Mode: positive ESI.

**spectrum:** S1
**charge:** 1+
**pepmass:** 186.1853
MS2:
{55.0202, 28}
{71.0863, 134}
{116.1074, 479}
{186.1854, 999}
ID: Ion C11H24NO+, likely [M+H]+ of C11H23NO; structure open. (p = 0.90). tR 2.5 min.
Possible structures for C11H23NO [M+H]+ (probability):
8% 2,2-dimethyl-N-pentan-2-ylbutanamide, CCCC(C)NC(=O)C(C)(C)CC
5% 2,2-dimethyl-N-(2-methylbutan-2-yl)butanamide, CCC(C)(C)NC(=O)C(C)(C)CC
5% N,N-dipentylformamide, CCCCCN(C=O)CCCCC
82% not listed
Peak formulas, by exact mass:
m/z 71.0863 C5H11+
m/z 116.1074 C6H14NO+
m/z 186.1854 C11H24NO+ precursor

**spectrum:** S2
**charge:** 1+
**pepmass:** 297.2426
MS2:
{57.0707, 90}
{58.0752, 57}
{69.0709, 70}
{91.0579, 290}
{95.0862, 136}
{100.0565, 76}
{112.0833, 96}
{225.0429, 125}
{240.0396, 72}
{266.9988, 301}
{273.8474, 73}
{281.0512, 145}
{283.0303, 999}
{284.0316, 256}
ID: Composition C18H33O3+; not identified further. This scan alone may not settle the call. Some main peaks are unassigned, so the spectrum may be mixed. tR 2.5 min.

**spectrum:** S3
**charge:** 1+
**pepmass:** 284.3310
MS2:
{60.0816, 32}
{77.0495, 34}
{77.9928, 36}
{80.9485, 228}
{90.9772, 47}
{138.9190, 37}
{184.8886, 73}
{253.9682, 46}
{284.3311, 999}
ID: Tentative composition C19H42N+. tR 5.9 min.

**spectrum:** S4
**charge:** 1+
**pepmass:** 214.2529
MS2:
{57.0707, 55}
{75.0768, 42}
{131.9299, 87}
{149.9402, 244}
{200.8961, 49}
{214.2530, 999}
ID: Tentative composition C14H32N+. tR 5.9 min.

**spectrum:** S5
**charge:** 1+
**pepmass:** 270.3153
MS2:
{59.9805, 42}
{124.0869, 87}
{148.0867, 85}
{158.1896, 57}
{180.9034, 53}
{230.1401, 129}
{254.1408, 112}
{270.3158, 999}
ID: Tentative composition C18H40N+. tR 5.9 min.

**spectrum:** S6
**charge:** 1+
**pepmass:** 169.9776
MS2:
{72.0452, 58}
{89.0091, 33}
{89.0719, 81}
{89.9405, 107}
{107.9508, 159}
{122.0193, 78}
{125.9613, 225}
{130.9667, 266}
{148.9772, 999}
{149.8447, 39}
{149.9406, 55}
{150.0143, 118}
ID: Reads as inorganic or metal-containing ion. (p = 0.80). tR 6.9 min.

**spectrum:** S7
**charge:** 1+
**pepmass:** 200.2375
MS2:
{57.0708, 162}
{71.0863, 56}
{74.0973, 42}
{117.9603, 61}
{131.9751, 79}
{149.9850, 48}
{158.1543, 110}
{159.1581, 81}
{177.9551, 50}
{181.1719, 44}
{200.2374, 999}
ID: Composition C13H30N+; not identified further. tR 10.3 min.

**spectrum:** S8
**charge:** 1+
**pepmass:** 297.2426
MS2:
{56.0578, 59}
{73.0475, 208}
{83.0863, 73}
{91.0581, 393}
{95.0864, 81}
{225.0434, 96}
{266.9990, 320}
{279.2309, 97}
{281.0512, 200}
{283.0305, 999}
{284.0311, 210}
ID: Fragments with one fitting formula: 95.0864 C7H11+, 83.0863 C6H11+. No confident formula. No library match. tR 10.5 min.

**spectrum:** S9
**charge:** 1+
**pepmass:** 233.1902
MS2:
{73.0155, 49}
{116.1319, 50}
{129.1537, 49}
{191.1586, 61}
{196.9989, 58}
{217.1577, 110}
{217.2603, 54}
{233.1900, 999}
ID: Composition C16H25O+; not identified further. This scan alone may not settle the call. tR 10.5 min.

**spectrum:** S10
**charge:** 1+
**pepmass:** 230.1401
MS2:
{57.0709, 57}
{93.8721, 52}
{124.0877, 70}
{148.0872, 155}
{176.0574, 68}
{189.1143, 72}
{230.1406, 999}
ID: Composition C12H16N5+; not identified further. This scan alone may not settle the call. (p = 0.98). tR 10.6 min.
Peak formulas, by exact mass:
m/z 57.0709 C4H9+
m/z 124.0877 C6H10N3+
m/z 148.0872 C8H10N3+
m/z 189.1143 C10H13N4+
m/z 230.1406 C12H16N5+ precursor

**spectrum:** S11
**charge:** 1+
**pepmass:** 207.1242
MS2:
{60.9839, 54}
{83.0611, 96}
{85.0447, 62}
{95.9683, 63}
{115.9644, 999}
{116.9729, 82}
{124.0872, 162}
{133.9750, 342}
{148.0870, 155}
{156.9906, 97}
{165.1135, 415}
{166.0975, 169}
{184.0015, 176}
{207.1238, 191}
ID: Composition C10H15N4O+; not identified further. This ion alone may not settle the call. Some main peaks are unassigned, so the spectrum may be mixed. tR 10.7 min.

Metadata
Source given for the study: Rattus norvegicus
Acquired on: Q Exactive
Preparation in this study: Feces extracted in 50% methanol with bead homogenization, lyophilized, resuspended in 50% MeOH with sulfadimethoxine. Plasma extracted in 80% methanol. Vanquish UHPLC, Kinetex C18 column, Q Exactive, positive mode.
Method: wash method
Project: ONR Primary - Stool and Plasma
